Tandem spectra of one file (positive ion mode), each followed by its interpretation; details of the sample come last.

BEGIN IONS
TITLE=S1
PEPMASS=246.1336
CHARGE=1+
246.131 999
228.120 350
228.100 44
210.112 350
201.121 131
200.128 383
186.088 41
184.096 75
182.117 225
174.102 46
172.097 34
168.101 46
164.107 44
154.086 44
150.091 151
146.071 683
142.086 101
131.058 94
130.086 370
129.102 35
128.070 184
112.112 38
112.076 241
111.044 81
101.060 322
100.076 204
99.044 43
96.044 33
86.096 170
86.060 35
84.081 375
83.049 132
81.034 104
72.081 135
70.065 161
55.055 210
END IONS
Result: Mass differences fit 2 H2O to 210.112, CH2O2 to 200.128, CH2O2 + H2O to 182.117, C6H10O5 to 84.081. Small ions: 174.102 C10H12N3+, 172.097 C8H14NO3+, 154.086 C8H12NO2+, 146.071 C8H8N3+, 142.086 C7H12NO2+, 130.086 C6H12NO2+, 129.102 C6H13N2O+, 128.070 C6H10NO2+, 112.112 C7H14N+, 112.076 C6H10NO+, 111.044 C6H7O2+, 101.060 C5H9O2+, 100.076 C5H10NO+, 99.044 C5H7O2+, 86.096 C5H12N+, 86.060 C4H8NO+, 84.081 C5H10N+, 83.049 C5H7O+, 81.034 C5H5O+, 72.081 C4H10N+, 70.065 C4H8N+, 55.055 C4H7+. Commonly read as 86.096 (leucine or isoleucine immonium), 84.081 (lysine or pipecolate immonium), 70.065 (proline immonium), though other structures fit. Retention time: 0.4 min.

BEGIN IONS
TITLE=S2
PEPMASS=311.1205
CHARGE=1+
311.123 999 precursor
294.095 39 C12H17NNaO6+
293.150 37
266.146 42
237.882 31
213.123 227 C10H17N2O3+
212.049 34
199.106 33 C9H15N2O3+
197.127 37 C10H17N2O2+
194.082 139 C10H12NO3+
186.124 36
166.086 44 C9H12NO2+
150.055 42 C8H8NO2+
130.086 136 C6H12NO2+
118.086 222 C5H12NO2+
110.071 55
101.060 72 C5H9O2+
98.060 53 C5H8NO+
95.060 41 C5H7N2+
84.081 274 C5H10N+
72.081 37 C4H10N+
71.050 31 C4H7O+
70.065 259 C4H8N+
69.034 32 C4H5O+
66.972 29
59.996 28
55.055 45 C4H7+
END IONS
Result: Tentative composition C12H20N2NaO6+. This ion alone may not settle the call. Retention time: 0.4 min.

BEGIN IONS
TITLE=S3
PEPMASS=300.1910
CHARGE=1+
300.192 999 precursor
282.135 48
256.172 33
255.170 532 C13H23N2O3+
254.151 31
254.113 27
252.125 29
239.937 25
237.160 114 C13H21N2O2+
237.125 24
211.107 23 C10H15N2O3+
200.092 47 C9H14NO4+
199.109 37
183.113 41 C9H15N2O2+
174.020 28
171.114 33
163.088 24
157.098 44 C7H13N2O2+
156.078 25
152.071 50 C8H10NO2+
138.055 25 C7H8NO2+
136.076 24 C8H10NO+
129.102 24 C6H13N2O+
128.071 37 C6H10NO2+
116.071 31
114.066 292 C4H8N3O+
110.071 46 C5H8N3+
101.060 119 C5H9O2+
95.061 25 C5H7N2+
94.065 23 C6H8N+
86.097 40 C5H12N+
84.081 277 C5H10N+
84.044 34 C4H6NO+
81.034 109 C5H5O+
70.065 177 C4H8N+
55.055 85 C4H7+
END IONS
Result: Tentative composition C14H26N3O4+. This ion alone may not settle the call. Retention time: 0.4 min.

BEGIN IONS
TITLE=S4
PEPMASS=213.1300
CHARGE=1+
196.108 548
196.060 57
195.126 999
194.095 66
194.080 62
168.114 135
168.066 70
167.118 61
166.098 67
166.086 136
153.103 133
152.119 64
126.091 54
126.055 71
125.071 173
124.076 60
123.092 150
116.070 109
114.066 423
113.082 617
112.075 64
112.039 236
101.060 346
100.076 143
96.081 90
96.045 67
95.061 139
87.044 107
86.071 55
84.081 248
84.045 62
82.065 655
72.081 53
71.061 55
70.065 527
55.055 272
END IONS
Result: Small ions: 116.070 C5H10NO2+, 55.055 C4H7+. Retention time: 0.4 min.

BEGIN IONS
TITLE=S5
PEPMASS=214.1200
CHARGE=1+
214.118 999 precursor
198.112 98
197.111 32
197.093 29 C9H13N2O3+
196.108 441 C9H14N3O2+
196.060 56
195.112 72
168.065 83 C8H10NO3+
155.081 52 C7H11N2O2+
150.103 32 C8H12N3+
128.081 57 C5H10N3O+
126.091 30 C7H12NO+
125.071 80 C6H9N2O+
122.060 30 C7H8NO+
116.070 96
115.050 51 C4H7N2O2+
114.066 297 C4H8N3O+
113.082 31
101.060 140 C5H9O2+
100.076 70 C5H10NO+
95.061 32 C5H7N2+
87.044 62 C4H7O2+
84.081 130 C5H10N+
82.065 702 C5H8N+
70.065 225 C4H8N+
55.055 135 C4H7+
END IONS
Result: Ion C9H16N3O3+, likely [M+H]+ of C9H15N3O3; structure open. Retention time: 0.4 min.

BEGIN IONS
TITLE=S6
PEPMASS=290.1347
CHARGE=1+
290.134 999 precursor
272.123 101 C11H18N3O5+
271.127 18
242.102 12
236.090 10
230.114 14 C9H16N3O4+
208.095 11
201.022 11
200.102 77 C8H14N3O3+
184.072 10 C7H10N3O3+
175.119 15
174.039 18 C6H8NO5+
166.060 14
159.028 134 C6H7O5+
146.092 185 C5H12N3O2+
144.102 16 C7H14NO2+
144.065 22 C6H10NO3+
130.086 59 C6H12NO2+
128.082 13 C5H10N3O+
128.071 13 C6H10NO2+
126.055 11 C6H8NO2+
123.044 11 C7H7O2+
121.028 10 C7H5O2+
116.071 26 C5H10NO2+
114.066 19 C4H8N3O+
98.060 19 C5H8NO+
97.028 18 C5H5O2+
87.044 76 C4H7O2+
86.097 13 C5H12N+
86.060 49 C4H8NO+
84.081 136 C5H10N+
82.065 10 C5H8N+
81.034 38 C5H5O+
70.065 69 C4H8N+
60.056 12
55.055 10 C4H7+
END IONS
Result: Tentative composition C11H20N3O6+. A better scan would help confirm this. Retention time: 0.4 min.

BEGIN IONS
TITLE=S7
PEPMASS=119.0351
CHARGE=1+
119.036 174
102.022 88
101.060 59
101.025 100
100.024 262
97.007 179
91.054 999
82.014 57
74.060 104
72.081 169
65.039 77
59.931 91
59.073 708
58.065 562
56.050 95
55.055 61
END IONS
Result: The ion is C5H3N4+. This ion alone may not settle the call. Retention time: 0.4 min.

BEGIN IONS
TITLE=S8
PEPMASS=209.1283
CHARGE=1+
209.128 999 precursor
192.066 45
191.082 38
182.081 82
166.086 51 C9H12NO2+
164.107 35 C10H14NO+
164.071 131 C9H10NO2+
162.091 71 C10H12NO+
150.055 88 C8H8NO2+
149.023 41
137.107 45 C8H13N2+
136.075 33 C8H10NO+
124.040 47 C6H6NO2+
123.092 139 C7H11N2+
121.065 38 C8H9O+
114.092 106 C6H12NO+
114.066 48
110.060 400 C6H8NO+
109.076 707 C6H9N2+
108.081 38 C7H10N+
101.060 748 C5H9O2+
100.076 33 C5H10NO+
87.044 155 C4H7O2+
84.081 106 C5H10N+
83.049 230 C5H7O+
72.045 33 C3H6NO+
70.066 49 C4H8N+
59.050 45 C3H7O+
55.055 401 C4H7+
END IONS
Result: Tentative composition C11H17N2O2+. Retention time: 0.4 min.

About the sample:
Species: Rattus norvegicus
Instrument: Q Exactive
Material: cecum
Setting: site MI
Method: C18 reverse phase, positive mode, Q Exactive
Extract: 50% MeOH
Study: CMI - SEED - Cecum Metabolomics
MassIVE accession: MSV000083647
